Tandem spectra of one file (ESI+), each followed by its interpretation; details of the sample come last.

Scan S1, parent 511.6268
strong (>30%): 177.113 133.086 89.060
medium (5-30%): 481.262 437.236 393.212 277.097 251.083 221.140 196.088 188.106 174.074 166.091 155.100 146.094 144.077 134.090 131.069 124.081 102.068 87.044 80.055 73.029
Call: Fragments with one fitting formula: 89.060 C4H9O2+, 87.044 C4H7O2+, 73.029 C3H5O2+. Often a marker: 89.060 (polyethylene glycol unit); isomers are possible. Retention time: 257 s.

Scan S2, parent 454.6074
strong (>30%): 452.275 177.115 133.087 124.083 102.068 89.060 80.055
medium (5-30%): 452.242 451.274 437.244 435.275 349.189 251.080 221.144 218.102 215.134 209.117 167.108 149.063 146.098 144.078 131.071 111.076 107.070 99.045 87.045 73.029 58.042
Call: Fragments with one fitting formula: 107.070 C4H11O3+, 99.045 C5H7O2+, 89.060 C4H9O2+, 87.045 C4H7O2+, 73.029 C3H5O2+. Often a marker: 89.060 (polyethylene glycol unit); isomers are possible. Retention time: 253 s.

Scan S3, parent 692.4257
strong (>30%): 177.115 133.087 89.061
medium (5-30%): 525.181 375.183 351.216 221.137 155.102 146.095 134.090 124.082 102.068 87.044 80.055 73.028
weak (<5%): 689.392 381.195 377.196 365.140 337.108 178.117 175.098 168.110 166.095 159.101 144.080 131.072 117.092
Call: Fragments with one fitting formula: 89.061 C4H9O2+, 87.044 C4H7O2+, 73.028 C3H5O2+. Often a marker: 89.061 (polyethylene glycol unit); isomers are possible. Retention time: 254 s.

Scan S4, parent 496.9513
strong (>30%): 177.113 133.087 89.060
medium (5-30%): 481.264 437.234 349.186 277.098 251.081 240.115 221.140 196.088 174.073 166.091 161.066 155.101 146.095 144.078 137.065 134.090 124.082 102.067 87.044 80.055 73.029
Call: Fragments with one fitting formula: 89.060 C4H9O2+, 87.044 C4H7O2+, 73.029 C3H5O2+. Often a marker: 89.060 (polyethylene glycol unit); isomers are possible. Retention time: 256 s.

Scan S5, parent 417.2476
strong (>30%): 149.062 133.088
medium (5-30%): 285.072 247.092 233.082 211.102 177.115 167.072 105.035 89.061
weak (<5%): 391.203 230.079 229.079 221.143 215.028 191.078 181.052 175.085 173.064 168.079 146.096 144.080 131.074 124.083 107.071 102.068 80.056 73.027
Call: Best ion formula, uncertain: C21H37O8+. This spectrum alone may not be enough to confirm it. Some main peaks are unassigned, so the spectrum may be mixed. Retention time: 223 s.

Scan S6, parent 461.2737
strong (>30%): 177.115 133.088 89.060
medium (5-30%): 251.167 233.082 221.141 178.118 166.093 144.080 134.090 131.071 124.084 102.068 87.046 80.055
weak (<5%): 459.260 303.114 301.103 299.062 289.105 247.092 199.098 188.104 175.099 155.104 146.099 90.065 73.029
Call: Fragments with one fitting formula: 89.060 C4H9O2+, 87.046 C4H7O2+. Often a marker: 89.060 (polyethylene glycol unit); isomers are possible. Retention time: 229 s.

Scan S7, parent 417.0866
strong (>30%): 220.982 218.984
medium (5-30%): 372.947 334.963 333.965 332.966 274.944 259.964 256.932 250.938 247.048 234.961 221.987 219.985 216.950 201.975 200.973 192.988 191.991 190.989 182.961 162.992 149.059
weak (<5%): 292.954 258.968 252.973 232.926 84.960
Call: Reads as inorganic or metal-containing ion. A better scan would help confirm this. Confidence 0.78. Retention time: 13 s.

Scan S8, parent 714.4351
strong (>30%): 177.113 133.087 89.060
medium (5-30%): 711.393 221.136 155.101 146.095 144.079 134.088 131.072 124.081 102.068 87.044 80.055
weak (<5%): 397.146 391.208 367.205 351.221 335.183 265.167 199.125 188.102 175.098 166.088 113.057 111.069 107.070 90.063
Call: Fragments with one fitting formula: 89.060 C4H9O2+, 87.044 C4H7O2+. Often a marker: 89.060 (polyethylene glycol unit); isomers are possible. Retention time: 256 s.

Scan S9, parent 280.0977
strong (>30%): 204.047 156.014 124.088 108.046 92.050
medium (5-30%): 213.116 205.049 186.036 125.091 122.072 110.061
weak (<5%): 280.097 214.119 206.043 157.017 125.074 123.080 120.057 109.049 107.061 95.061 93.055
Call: Fragments with one fitting formula: 110.061 C6H8NO+, 92.050 C6H6N+. Retention time: 159 s.

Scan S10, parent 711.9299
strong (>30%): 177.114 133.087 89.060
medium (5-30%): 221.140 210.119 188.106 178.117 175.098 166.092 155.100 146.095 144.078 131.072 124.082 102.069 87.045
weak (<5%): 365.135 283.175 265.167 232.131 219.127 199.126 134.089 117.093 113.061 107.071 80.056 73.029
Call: Fragments with one fitting formula: 89.060 C4H9O2+, 87.045 C4H7O2+. Often a marker: 89.060 (polyethylene glycol unit); isomers are possible. Retention time: 254 s.

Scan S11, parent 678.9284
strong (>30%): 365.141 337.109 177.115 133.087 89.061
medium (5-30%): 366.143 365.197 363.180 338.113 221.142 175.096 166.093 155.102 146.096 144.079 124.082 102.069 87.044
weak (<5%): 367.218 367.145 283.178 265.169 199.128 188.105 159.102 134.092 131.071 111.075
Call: Fragments with one fitting formula: 89.061 C4H9O2+, 87.044 C4H7O2+. Often a marker: 89.061 (polyethylene glycol unit); isomers are possible. Retention time: 252 s.

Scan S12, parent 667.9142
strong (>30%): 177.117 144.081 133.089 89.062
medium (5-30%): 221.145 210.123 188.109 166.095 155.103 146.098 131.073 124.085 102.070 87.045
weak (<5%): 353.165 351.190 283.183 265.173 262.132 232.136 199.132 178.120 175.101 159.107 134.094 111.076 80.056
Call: Fragments with one fitting formula: 144.081 C10H10N+, 87.045 C4H7O2+. Retention time: 250 s.

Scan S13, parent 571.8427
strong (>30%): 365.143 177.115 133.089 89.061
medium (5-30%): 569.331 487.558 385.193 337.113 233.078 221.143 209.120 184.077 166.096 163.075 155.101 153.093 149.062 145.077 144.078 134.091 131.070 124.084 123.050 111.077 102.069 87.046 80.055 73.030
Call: Fragments with one fitting formula: 89.061 C4H9O2+, 73.030 C3H5O2+. Often a marker: 89.061 (polyethylene glycol unit); isomers are possible. Retention time: 243 s.

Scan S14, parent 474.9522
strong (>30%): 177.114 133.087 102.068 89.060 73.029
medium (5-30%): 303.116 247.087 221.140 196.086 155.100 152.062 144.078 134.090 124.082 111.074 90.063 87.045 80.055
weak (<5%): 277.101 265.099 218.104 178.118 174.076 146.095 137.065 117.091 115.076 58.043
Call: Fragments with one fitting formula: 89.060 C4H9O2+, 87.045 C4H7O2+, 73.029 C3H5O2+. Often a marker: 89.060 (polyethylene glycol unit); isomers are possible. Retention time: 254 s.

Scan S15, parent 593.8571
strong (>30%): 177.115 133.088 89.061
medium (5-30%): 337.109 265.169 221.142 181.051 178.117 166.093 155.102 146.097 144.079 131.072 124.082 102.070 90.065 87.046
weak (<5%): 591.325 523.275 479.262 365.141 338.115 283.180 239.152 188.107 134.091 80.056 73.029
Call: Fragments with one fitting formula: 146.097 C10H12N+, 89.061 C4H9O2+. Often a marker: 89.061 (polyethylene glycol unit); isomers are possible. Retention time: 245 s.

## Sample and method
Organism: Homo sapiens
Instrument: maXis
Preparation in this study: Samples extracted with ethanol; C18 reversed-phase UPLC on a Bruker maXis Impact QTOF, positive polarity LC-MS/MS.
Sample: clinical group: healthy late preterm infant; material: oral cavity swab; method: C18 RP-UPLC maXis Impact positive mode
